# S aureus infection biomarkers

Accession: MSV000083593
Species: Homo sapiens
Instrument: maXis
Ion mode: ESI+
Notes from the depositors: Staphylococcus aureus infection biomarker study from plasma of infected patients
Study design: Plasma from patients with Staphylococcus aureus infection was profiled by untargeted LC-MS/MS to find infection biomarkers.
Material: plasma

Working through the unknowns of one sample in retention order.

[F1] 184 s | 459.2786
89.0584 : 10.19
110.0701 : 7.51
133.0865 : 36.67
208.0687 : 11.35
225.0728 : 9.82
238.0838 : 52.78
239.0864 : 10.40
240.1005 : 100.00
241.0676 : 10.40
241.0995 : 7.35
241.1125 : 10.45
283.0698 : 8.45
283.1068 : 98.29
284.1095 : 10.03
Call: Composition C20H43O11+; not identified further. This scan alone may not settle the call.

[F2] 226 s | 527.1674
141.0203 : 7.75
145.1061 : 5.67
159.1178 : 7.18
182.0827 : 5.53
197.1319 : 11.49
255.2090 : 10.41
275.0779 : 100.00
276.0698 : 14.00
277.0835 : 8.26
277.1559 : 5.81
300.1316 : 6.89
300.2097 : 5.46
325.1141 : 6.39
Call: [2M+Na]+ of C15H12N2O2; best candidate, uncertain: Oxcarbazepine, NC(=O)N1c2ccccc2CC(=O)c2ccccc21. Class: Benzazepines. Another ion of the same compound would help confirm this. Confidence 0.52.
Peak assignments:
- 197.1319 C15H17+

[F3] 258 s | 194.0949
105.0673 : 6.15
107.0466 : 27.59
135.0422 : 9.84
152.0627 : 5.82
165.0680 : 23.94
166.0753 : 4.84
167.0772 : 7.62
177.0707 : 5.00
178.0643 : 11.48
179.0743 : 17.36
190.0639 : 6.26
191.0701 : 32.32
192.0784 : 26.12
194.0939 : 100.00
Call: Composition C14H12N+; not identified further. This scan alone may not settle the call.

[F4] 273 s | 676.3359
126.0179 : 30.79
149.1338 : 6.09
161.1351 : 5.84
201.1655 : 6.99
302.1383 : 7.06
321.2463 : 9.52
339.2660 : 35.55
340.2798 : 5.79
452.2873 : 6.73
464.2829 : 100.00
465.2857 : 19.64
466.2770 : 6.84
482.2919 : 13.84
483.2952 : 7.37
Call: Likely formula C32H53NO12S ([M+H]+, ion C32H54NO12S+). Class: Steroids and steroid derivatives. Confidence 0.79.
Peak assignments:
- 126.0179 C5H4NO3+
- 161.1351 C9H21S+
- 201.1655 C12H25S+
- 339.2660 C24H35O+
Ranked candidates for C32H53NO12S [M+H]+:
- CC(CCC(=O)NCCS(=O)(=O)O)C1CCC2C3CCC4CC(OC5OC(C(=O)O)C(O)C(O)C5O)CCC4(CO)C3CCC12C (in silico): 5%
- CC(CCC(=O)NCCS(=O)(=O)O)C1CCC2C3C(OC4OC(C(=O)O)C(O)C(O)C4O)CC4CC(O)CCC4(C)C3CCC12C (in silico): 4%
- CC(CCC(=O)NCCS(=O)(=O)O)C1CCC2C3CC(O)C4CC(OC5OC(C(=O)O)C(O)C(O)C5O)CCC4(C)C3CCC12C: 3%
- something else: 88%

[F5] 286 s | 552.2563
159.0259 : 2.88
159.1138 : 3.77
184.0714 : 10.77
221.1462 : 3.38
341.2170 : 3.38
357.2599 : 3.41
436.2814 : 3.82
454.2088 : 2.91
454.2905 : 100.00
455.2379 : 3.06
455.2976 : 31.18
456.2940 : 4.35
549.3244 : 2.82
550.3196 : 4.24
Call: Tentative composition C26H43NNaO8S+. Another ion of the same compound would help confirm this. Confidence 0.54.
Peak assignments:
- 184.0714 C10H11NNaO+
- 454.2905 C26H41NNaO4+ (H2O4S lost)
- 455.2976 C25H43O7+ (CNNaOS lost)

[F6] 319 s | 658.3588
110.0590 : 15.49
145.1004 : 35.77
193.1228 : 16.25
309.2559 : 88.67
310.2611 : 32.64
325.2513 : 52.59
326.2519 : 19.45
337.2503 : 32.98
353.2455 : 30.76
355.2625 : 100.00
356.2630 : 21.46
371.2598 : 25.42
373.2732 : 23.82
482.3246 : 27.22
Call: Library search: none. No confident formula. Precursor loses C6H8O6 to 482.3246. Small ions: 145.1004 C11H13+.

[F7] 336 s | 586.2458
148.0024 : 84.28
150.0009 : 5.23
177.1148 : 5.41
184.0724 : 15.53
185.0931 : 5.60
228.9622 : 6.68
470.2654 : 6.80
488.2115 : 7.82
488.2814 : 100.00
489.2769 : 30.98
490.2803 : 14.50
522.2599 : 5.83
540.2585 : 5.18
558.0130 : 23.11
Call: Composition C26H45NNaO8S2+; not identified further. Class: Steroids and steroid derivatives. Confidence 0.99.
Peak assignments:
- 184.0724 C10H11NNaO+
- 185.0931 C11H14NaO+
- 228.9622 C8H5O4S2+
- 488.2115 C23H38NO6S2+ (C3H7NaO2 lost)
- 489.2769 C26H42NaO7+ (H3NOS2 lost)
- 540.2585 C25H43NNaO8S+ (CH2S lost)

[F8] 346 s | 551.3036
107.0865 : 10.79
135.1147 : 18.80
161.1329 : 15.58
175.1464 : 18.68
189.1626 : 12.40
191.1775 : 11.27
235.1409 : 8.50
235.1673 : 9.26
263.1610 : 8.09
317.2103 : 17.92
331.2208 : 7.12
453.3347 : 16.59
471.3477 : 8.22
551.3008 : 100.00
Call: Likely formula C30H46O7S ([M+H]+, ion C30H47O7S+). Class: Prenol lipids. Confidence 0.92.
Peak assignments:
- 175.1464 C13H19+
- 189.1626 C14H21+
- 191.1775 C14H23+
- 235.1673 C15H23O2+
- 263.1610 C16H23O3+
- 453.3347 C30H45O3+ (H2O4S lost)
- 551.3008 C30H47O7S+ precursor
Ranked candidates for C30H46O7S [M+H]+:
- CC1(C(=O)O)CCC2(C)CCC3(C)C(=CC(=O)C4C5(C)CCC(OS(=O)(=O)O)C(C)(C)C5CCC43C)C2C1 (in silico): 21%
- something else: 79%

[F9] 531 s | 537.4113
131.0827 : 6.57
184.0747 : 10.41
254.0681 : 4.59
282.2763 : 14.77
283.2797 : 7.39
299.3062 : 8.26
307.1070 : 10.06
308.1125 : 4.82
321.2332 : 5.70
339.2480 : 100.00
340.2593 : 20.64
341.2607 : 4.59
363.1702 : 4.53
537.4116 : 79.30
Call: Tentative composition C30H58NaO6+. Confidence 0.50.
Peak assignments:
- 339.2480 C18H36NaO4+ (C12H22O2 lost)
- 537.4116 C30H58NaO6+ precursor
